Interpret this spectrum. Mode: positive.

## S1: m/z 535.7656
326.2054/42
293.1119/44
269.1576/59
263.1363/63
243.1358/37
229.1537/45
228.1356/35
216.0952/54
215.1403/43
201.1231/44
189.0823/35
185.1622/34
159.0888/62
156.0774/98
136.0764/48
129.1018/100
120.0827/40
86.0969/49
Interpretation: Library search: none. No confident formula. Low-mass fragments fit 136.0764 C8H10NO+, 86.0969 C5H12N+. Commonly read as 136.0764 (tyrosine immonium), 86.0969 (leucine or isoleucine immonium), though other structures fit. It comes off at 3.8 min.

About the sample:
Sample origin: Mus musculus
MS platform: maXis 4G
Preparation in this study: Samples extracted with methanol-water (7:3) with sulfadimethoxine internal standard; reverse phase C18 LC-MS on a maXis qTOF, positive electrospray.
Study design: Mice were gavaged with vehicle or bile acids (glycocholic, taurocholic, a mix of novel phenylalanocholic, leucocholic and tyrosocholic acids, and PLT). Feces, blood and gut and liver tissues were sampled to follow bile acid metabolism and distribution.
Material: duodenum
Treatment: vehicle
Extract: methanol-water (7:3)
Title: Bile acids gavage experiment
Repository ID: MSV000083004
